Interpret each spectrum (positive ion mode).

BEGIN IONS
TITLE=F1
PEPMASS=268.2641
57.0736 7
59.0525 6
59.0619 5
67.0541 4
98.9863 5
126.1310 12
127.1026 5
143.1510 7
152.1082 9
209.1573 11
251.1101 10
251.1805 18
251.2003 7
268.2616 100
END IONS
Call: By mass alone: 67.0541 C5H7+. Retention time: 1.4 min.

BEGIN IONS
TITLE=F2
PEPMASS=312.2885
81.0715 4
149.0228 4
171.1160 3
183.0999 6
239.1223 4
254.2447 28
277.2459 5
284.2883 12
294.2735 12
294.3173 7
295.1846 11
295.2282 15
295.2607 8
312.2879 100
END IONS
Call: Ion formula C19H38NO2+; adduct and structure open. Retention time: 1.4 min.

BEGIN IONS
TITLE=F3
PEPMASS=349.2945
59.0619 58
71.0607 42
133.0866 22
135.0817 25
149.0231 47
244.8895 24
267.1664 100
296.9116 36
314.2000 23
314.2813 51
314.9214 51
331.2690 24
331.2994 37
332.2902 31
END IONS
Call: By mass alone: 133.0866 C6H13O3+, 71.0607 C3H7N2+. Retention time: 1.5 min.

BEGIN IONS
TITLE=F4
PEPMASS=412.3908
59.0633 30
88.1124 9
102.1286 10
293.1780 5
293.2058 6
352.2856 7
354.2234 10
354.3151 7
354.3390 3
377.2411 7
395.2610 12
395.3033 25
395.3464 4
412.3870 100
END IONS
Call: By mass alone: 102.1286 C6H16N+, 88.1124 C5H14N+. Retention time: 1.8 min.

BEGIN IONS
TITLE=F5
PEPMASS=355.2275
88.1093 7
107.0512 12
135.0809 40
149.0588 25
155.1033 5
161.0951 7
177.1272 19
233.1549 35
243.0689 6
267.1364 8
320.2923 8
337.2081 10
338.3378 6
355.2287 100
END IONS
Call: Best ion formula, uncertain: C23H31O3+. Retention time: 1.9 min.
Peaks: 355.2287 C23H31O3+ (precursor); 267.1364 C18H19O2+ (loss of C5H12O); 233.1549 C15H21O2+; 177.1272 C12H17O+; 161.0951 C11H13O+; 149.0588 C9H9O2+; 135.0809 C9H11O+

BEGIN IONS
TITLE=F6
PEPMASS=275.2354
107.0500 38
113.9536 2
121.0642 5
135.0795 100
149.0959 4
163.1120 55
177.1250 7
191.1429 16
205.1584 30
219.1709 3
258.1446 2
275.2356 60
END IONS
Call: Formula candidates: C19H31O+ 0.65. Assuming C19H31O+: peaks explained: 205.1584 C14H21O+, 191.1429 C13H19O+, 163.1120 C11H15O+, 149.0959 C10H13O+, 135.0795 C9H11O+, 121.0642 C8H9O+, 107.0500 C7H7O+. Retention time: 2.3 min.

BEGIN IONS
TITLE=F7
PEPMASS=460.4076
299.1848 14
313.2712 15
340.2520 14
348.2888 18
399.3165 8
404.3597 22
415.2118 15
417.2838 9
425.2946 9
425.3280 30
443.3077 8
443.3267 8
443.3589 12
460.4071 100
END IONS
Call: No annotation. Retention time: 2.3 min.

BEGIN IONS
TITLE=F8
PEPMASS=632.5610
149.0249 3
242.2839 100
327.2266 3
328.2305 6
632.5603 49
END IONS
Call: Best ion formula, uncertain: C40H74NO4+. Retention time: 2.5 min.
Peaks: 632.5603 C40H74NO4+ (precursor); 242.2839 C16H36N+

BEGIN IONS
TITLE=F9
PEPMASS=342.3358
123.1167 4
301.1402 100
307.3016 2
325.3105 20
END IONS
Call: Best ion formula, uncertain: C21H44NO2+. This scan alone may not settle the call. Retention time: 2.5 min.

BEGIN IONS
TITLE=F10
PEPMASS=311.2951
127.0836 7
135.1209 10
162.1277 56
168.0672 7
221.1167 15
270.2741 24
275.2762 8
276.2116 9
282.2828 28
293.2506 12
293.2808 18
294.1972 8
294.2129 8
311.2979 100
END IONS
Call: No annotation. Retention time: 2.5 min.

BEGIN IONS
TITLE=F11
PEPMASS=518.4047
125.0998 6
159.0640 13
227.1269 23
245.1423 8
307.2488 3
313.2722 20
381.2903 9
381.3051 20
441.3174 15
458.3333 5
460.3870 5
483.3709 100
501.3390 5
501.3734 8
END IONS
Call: Best ion formula, uncertain: C26H57NNaO7+. This ion alone may not settle the call. Retention time: 2.5 min.

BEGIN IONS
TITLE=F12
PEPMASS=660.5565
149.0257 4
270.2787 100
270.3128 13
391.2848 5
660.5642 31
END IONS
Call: Formula candidates: C41H74NO5+ 0.40. Retention time: 2.6 min.

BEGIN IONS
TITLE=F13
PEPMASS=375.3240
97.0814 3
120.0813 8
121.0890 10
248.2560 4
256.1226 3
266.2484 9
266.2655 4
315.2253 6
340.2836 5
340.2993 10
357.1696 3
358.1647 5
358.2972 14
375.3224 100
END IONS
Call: Mass differences fit NH3 to 358.2972. By mass alone: 120.0813 C8H10N+. Retention time: 2.7 min.

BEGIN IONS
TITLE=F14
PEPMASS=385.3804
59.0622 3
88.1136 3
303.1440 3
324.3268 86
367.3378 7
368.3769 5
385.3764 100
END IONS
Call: Formula candidates: C23H49N2O2+ 0.11. Retention time: 2.9 min.

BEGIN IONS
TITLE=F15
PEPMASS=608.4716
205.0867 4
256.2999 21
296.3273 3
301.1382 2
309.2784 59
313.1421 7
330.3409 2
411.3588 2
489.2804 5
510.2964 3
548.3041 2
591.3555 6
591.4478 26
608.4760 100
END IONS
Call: Best ion formula, uncertain: C32H66NO9+. This spectrum alone may not be enough to confirm it. Retention time: 3.0 min.
Peaks: 608.4760 C32H66NO9+ (precursor); 591.4478 C32H63O9+ (loss of NH3); 309.2784 C20H37O2+; 256.2999 C17H38N+; 205.0867 C12H13O3+

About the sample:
Organism: Mus musculus
Run details: time: 24 weeks of age; material: dorsal root ganglia; treatment: control diet; strain: C57BL/6
Study: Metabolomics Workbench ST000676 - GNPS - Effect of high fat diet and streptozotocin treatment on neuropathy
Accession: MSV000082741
